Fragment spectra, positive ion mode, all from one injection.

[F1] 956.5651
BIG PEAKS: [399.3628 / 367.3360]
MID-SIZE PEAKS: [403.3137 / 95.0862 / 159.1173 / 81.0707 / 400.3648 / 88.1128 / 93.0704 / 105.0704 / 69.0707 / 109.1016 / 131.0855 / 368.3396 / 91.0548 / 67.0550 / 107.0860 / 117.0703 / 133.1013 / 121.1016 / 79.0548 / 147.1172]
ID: By mass alone: 159.1173 C12H15+, 147.1172 C11H15+, 133.1013 C10H13+, 121.1016 C9H13+, 117.0703 C9H9+, 109.1016 C8H13+, 107.0860 C8H11+, 105.0704 C8H9+, 95.0862 C7H11+, 93.0704 C7H9+, 91.0548 C7H7+, 88.1128 C5H14N+, 81.0707 C6H9+, 79.0548 C6H7+, 69.0707 C5H9+, 67.0550 C5H7+. Possible markers: 91.0548 (benzyl or tropylium). Retention 15.0 min.

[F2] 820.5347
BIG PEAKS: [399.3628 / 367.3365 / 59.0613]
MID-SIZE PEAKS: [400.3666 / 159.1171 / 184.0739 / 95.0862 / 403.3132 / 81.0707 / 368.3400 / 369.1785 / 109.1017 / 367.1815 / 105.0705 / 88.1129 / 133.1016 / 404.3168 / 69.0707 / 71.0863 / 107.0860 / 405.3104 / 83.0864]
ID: A weak lead: PC 38:8;O, C46H76NO9P, [M+H]+. The selected precursor is its M+2 isotope peak. Retention 15.0 min.

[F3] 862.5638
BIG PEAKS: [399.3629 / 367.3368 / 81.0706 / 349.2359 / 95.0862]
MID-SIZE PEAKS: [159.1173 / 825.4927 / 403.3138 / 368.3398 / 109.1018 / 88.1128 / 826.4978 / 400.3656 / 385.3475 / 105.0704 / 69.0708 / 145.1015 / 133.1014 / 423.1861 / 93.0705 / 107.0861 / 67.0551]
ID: By mass alone: 159.1173 C12H15+, 145.1015 C11H13+, 133.1014 C10H13+, 109.1018 C8H13+, 107.0861 C8H11+, 105.0704 C8H9+, 95.0862 C7H11+, 93.0705 C7H9+, 88.1128 C5H14N+, 81.0706 C6H9+, 69.0708 C5H9+, 67.0551 C5H7+. Retention 15.0 min.

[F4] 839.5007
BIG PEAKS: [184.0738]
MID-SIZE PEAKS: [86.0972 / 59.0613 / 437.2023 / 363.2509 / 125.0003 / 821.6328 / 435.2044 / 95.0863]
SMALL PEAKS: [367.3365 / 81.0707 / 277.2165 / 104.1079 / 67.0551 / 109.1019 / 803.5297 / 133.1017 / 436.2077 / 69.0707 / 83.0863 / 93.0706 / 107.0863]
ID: By mass alone: 133.1017 C10H13+, 109.1019 C8H13+, 104.1079 C5H14NO+, 95.0863 C7H11+, 86.0972 C5H12N+, 81.0707 C6H9+, 67.0551 C5H7+, 59.0613 C2H7N2+. Retention 15.1 min.

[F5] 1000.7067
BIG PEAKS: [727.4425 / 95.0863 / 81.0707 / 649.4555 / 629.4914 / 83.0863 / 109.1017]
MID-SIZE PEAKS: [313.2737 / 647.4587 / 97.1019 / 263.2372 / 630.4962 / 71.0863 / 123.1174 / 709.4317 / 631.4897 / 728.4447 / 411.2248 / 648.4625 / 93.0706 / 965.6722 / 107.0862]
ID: Losses from the precursor: H2O + NH3 to 965.6722. By mass alone: 123.1174 C9H15+, 109.1017 C8H13+, 107.0862 C8H11+, 97.1019 C7H13+, 95.0863 C7H11+, 93.0706 C7H9+, 83.0863 C6H11+, 81.0707 C6H9+, 71.0863 C5H11+. Retention 15.0 min.

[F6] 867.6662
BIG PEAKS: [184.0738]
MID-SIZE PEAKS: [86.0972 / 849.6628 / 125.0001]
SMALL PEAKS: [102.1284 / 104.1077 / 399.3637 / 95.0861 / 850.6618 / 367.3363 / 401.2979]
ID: Losses from the precursor: H2O to 849.6628. By mass alone: 104.1077 C5H14NO+, 102.1284 C6H16N+, 86.0972 C5H12N+. Retention 15.0 min.

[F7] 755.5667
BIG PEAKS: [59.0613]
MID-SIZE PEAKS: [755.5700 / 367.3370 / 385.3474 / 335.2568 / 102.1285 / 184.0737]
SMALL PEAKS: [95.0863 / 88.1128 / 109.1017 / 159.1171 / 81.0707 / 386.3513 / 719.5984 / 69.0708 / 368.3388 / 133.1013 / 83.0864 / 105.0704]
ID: By mass alone: 159.1171 C12H15+, 133.1013 C10H13+, 109.1017 C8H13+, 102.1285 C6H16N+, 95.0863 C7H11+, 88.1128 C5H14N+, 81.0707 C6H9+, 69.0708 C5H9+, 59.0613 C2H7N2+. Retention 15.0 min.

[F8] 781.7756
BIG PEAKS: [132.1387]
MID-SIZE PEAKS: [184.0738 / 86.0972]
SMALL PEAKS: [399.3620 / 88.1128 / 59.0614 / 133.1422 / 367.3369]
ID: By mass alone: 132.1387 C7H18NO+, 88.1128 C5H14N+, 86.0972 C5H12N+. Retention 15.1 min.

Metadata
Organism or sample type: Homo sapiens
Mass spectrometer: Q-Exactive
Preparation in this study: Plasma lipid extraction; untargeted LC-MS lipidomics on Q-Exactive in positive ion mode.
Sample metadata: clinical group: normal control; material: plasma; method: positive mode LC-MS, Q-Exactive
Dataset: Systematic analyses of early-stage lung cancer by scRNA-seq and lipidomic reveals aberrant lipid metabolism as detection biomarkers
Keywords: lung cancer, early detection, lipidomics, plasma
